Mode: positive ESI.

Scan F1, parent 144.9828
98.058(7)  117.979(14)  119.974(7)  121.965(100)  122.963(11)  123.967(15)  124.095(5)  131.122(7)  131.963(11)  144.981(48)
Likely inorganic or metal-containing ion. RT = 559 s

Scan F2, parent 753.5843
146.982(11)[C2H5NaO4P+]  184.073(100)  361.277(12)  362.283(8)  392.297(15)[C27H38NO+]  570.523(24)  571.521(13)  694.518(24)[C38H74NNaO6P+ (C3H9N lost)]  695.521(11)  753.584(67)[precursor]
Best ion formula, uncertain: C41H83N2NaO6P+. A better scan would help confirm this. RT = 560 s

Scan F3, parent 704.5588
184.075(43)[C12H10NO+]  313.274(100)[C19H37O3+]  314.273(18)  339.292(76)[C21H39O3+]  340.298(24)  364.261(21)[C18H39NO4P+]  390.291(22)  563.528(32)  702.549(66)  704.563(35)[precursor]
Likely formula C39H78NO7P ([M+H]+, ion C39H79NO7P+). Class: Glycerophospholipids. RT = 586 s

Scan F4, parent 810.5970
125.002(4)  146.983(18)  184.074(100)[C5H15NO4P+]  627.543(14)  751.537(7)  752.529(7)[C42H75NO8P+ (C4H10 lost)]  806.558(9)  807.566(5)  808.583(15)  810.594(39)[precursor]
Likely the lipid PC 38:4 (C46H84NO8P, [M+H]+). A better scan would help confirm this. RT = 590 s

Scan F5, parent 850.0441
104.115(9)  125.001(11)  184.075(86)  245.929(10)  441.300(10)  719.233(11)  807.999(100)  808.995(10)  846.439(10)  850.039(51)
Losses from the precursor: C3H6 to 807.999. No confident formula. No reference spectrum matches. RT = 611 s

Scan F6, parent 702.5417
184.074(100)[C5H15NO4P+]  185.076(19)  264.272(71)  313.276(29)[C19H37O3+]  339.291(85)[C21H39O3+]  340.293(18)  364.263(27)  520.510(25)[C34H66NO2+]  561.529(18)[C37H69O3+]  702.539(50)[precursor]
Best ion formula, uncertain: C39H77NO7P+. Class: Glycerophospholipids. RT = 628 s

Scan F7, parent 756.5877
125.000(5)[C2H6O4P+]  184.074(100)[C5H15NO4P+]  185.078(3)  367.322(17)[C23H43O3+]  368.323(3)  390.278(5)  615.576(4)  753.572(4)  754.531(3)  756.590(14)[precursor]
Best ion formula, uncertain: C43H83NO7P+. Class: Glycerophospholipids. RT = 631 s

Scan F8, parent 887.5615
184.075(10)  252.280(8)  264.270(24)  341.308(21)  625.517(8)  626.524(7)  627.422(10)[C31H64O10P+]  627.536(100)[C41H71O4+]  628.539(49)  792.683(15)
Tentatively the lipid PI 38:4 (C47H83O13P, [M+H]+). RT = 639 s

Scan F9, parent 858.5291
184.075(100)  208.001(50)[C5H7NO6P+]  305.982(19)  599.504(56)[C39H67O4+]  600.510(19)  651.542(17)  674.525(19)  797.504(17)  856.580(66)  858.519(51)
Likely formula C48H76NO10P ([M+H]+, ion C48H77NO10P+). Class: Glycerophospholipids. RT = 663 s

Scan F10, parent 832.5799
87.044(10)[C4H7O2+]  125.002(7)  184.075(100)  185.080(7)  649.521(15)  650.524(16)  651.543(14)  773.499(17)  774.516(16)[C43H76NaO8P+•]  832.590(70)[precursor]
Best ion formula, uncertain: C46H84NNaO8P+. This ion alone may not settle the call. RT = 681 s

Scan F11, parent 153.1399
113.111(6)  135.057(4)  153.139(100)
Best ion formula, uncertain: C9H17N2+. A better scan would help confirm this. RT = 687 s

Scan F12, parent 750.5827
184.075(55)[C12H10NO+]  185.079(9)  364.263(10)  385.276(20)[C25H37O3+]  609.526(14)  697.476(10)  747.608(11)  748.529(23)  748.602(11)  750.585(100)[precursor]
Likely the lipid PC O-36:4 (C44H82NO7P, [M+H-H2O]+). RT = 692 s

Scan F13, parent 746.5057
184.074(100)  185.078(6)  364.265(5)[C25H34NO+]  385.273(6)  601.524(9)[C39H69O4+]  609.521(10)[C39H70NaO3+]  703.462(12)  743.550(6)  744.570(5)  746.505(26)[precursor]
Best ion formula, uncertain: C41H74NNaO7P+. Class: Glycerophospholipids. A better scan would help confirm this. RT = 705 s

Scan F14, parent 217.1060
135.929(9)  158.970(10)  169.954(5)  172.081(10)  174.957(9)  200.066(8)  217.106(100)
Likely inorganic or metal-containing ion. A better scan would help confirm this. RT = 715 s

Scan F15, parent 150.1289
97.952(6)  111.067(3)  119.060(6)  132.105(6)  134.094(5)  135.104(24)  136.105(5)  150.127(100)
Ion formula C10H16N+; adduct and structure open. A better scan would help confirm this. RT = 721 s

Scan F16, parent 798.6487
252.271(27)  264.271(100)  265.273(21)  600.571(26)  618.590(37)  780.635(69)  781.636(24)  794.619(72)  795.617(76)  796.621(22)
Best ion formula, uncertain: C46H88NO9+. A better scan would help confirm this. RT = 735 s

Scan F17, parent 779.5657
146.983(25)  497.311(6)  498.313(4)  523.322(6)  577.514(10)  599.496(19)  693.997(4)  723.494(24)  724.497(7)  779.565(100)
No confident formula. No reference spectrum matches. RT = 758 s

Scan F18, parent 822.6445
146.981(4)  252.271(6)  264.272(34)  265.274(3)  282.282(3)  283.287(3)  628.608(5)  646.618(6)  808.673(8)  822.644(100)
Ion formula C46H89NNaO9+; adduct and structure open. This ion alone may not settle the call. RT = 793 s

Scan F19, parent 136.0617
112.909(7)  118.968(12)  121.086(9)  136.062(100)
Ion formula C5H6N5+; adduct and structure open. RT = 796 s

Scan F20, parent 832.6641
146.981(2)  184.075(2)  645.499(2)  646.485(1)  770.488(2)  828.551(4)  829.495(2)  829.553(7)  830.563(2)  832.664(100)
Best ion formula, uncertain: C48H91NNaO8+. RT = 816 s

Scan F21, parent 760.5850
101.072(4)  146.981(3)  184.075(100)[C5H15NO4P+]  185.078(5)  756.563(2)  756.993(6)  757.495(3)  757.551(8)  760.583(36)[precursor]
Likely the lipid PC 34:1 (C42H82NO8P, [M+H]+). A better scan would help confirm this. RT = 817 s

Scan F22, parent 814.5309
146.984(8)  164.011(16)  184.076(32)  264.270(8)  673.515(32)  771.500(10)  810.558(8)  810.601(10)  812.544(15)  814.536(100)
Best ion formula, uncertain: C45H78NNaO8P+. This ion alone may not settle the call. RT = 841 s

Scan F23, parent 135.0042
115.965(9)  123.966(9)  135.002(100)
Likely inorganic or metal-containing ion. RT = 863 s

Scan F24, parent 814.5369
146.981(6)[C2H5NaO4P+]  184.075(100)  185.076(6)  207.998(28)[C3H8NNaO6P+]  760.584(8)  810.600(15)  811.540(7)  811.601(17)  812.545(18)  814.540(12)[precursor]
Ion formula C45H78NNaO8P+; adduct and structure open. Class: Glycerophospholipids. A better scan would help confirm this. RT = 879 s

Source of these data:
Organism or sample type: Mus musculus
MS platform: Bruker impact HD (Q-TOF)
Preparation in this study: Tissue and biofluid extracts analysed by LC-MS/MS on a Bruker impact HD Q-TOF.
Treatment: poly(I:C) (maternal immune stimulation)
Time: embryonic day 17.5
Material: maternal brain
Study: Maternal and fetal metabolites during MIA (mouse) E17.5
Keywords: Microbiome, pregnancy, fetomaternal
